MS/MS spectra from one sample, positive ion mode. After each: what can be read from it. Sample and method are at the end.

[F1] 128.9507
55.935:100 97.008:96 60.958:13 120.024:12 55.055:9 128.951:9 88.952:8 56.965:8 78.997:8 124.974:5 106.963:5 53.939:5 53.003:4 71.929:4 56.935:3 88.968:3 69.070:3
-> Likely iron adduct ion: FeC2H3NO2+. (p = 0.97). tR 3.1 min.

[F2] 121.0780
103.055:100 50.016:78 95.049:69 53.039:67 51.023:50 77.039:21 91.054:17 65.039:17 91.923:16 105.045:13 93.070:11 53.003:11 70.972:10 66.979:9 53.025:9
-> Low-mass fragments fit 105.045 C6H5N2+, 91.054 C7H7+, 77.039 C6H5+, 65.039 C5H5+, 53.039 C4H5+, 51.023 C4H3+. tR 3.1 min.

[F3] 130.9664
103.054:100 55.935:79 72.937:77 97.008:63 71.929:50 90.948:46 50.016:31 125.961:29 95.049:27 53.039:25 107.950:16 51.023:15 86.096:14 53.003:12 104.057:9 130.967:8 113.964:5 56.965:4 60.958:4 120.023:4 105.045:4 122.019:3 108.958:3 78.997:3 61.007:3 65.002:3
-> Likely iron adduct ion: FeC2H5NO2+. (p = 0.97). tR 3.2 min.

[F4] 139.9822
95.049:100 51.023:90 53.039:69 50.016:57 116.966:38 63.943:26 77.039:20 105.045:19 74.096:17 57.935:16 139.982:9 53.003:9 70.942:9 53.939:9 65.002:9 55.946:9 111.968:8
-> Unassigned. tR 3.2 min.

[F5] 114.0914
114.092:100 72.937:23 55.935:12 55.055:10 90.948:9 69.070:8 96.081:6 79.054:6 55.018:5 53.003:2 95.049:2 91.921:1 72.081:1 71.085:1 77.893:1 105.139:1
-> Composition C6H12NO+; not identified further. tR 3.2 min.

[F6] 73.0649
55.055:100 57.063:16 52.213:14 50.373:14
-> Likely formula C4H8O ([M+H]+, ion C4H9O+). A better scan would help confirm this. (p = 0.90). tR 3.2 min.
Fragment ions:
- m/z 55.055 C4H7+
Chance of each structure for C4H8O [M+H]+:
- 0.28 Butanone, CCC(C)=O
- 0.12 2-methylpropanal, CC(C)C=O
- 0.06 Tetrahydrofuran, C1CCOC1
- 0.05 3-Buten-1-ol, C=CCCO
- 0.03 Cyclobutanol, OC1CCC1
- 0.46 not listed

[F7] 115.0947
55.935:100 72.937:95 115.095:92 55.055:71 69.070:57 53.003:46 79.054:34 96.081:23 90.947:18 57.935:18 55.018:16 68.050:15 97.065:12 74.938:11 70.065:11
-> Composition C6H12NO+; not identified further. What was isolated is the M+1 isotope of that ion. (p = 0.98). tR 3.2 min.

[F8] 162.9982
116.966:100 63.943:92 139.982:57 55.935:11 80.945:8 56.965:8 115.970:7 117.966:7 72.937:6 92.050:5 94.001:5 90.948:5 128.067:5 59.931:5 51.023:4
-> Reads as inorganic or metal-containing ion. (p = 0.80). tR 3.2 min.

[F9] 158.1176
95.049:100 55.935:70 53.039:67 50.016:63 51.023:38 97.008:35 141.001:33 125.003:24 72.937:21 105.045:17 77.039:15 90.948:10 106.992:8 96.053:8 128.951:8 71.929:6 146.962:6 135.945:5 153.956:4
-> Tentative composition C8H16NO2+. The call may need more than this one scan. (p = 0.71). tR 3.2 min.
Fragment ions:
- m/z 50.016 C4H2+•
- m/z 51.023 C4H3+
- m/z 53.039 C4H5+
- m/z 77.039 C6H5+
- m/z 95.049 C6H7O+

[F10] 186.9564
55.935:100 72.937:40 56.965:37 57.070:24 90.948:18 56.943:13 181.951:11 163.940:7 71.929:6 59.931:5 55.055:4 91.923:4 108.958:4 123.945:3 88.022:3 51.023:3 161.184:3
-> Reads as inorganic or metal-containing ion. (p = 0.80). tR 3.2 min.

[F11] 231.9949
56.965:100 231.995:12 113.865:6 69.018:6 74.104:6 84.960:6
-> Reads as inorganic or metal-containing ion. A better scan would help confirm this. (p = 0.78). tR 3.2 min.

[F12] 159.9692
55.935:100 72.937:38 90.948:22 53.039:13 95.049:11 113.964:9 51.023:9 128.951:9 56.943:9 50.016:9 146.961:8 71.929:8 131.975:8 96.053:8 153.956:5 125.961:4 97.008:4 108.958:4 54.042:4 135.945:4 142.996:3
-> Likely iron adduct ion: FeC3H6NO3+. (p = 0.97). tR 3.2 min.

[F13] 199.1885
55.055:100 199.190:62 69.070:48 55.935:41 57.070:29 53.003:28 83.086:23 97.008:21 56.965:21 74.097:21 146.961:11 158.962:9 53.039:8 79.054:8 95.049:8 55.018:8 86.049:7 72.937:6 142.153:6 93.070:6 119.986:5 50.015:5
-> Low-mass fragments fit 74.097 C4H12N+. tR 3.2 min.

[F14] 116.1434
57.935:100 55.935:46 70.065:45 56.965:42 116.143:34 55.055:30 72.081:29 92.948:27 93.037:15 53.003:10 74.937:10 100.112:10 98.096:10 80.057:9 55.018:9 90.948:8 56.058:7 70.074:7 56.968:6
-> Low-mass fragments fit 100.112 C6H14N+, 72.081 C4H10N+. tR 3.2 min.

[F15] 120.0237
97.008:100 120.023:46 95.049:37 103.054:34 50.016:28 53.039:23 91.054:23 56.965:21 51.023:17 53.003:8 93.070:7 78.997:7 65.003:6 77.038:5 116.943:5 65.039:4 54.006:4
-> Unassigned. tR 3.2 min.

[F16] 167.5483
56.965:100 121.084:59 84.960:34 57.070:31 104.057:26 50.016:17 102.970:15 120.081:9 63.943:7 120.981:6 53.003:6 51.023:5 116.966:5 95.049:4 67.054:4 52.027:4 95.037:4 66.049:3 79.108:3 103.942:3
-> Reads as inorganic or metal-containing ion. A better scan would help confirm this. (p = 0.78). tR 3.2 min.

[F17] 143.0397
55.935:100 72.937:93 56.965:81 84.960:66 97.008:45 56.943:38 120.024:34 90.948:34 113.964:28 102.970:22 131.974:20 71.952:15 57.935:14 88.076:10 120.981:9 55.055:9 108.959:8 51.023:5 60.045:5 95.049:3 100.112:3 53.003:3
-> No confident match or formula. tR 3.3 min.

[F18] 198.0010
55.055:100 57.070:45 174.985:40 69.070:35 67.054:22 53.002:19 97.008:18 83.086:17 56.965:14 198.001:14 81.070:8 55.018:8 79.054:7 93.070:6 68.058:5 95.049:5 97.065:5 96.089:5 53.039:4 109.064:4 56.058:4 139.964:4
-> No confident match or formula. tR 3.3 min.

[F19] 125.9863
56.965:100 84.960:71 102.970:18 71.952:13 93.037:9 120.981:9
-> Reads as inorganic or metal-containing ion. (p = 0.80). tR 3.3 min.

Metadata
Sample origin: Homo sapiens
Instrument: Q Exactive
Study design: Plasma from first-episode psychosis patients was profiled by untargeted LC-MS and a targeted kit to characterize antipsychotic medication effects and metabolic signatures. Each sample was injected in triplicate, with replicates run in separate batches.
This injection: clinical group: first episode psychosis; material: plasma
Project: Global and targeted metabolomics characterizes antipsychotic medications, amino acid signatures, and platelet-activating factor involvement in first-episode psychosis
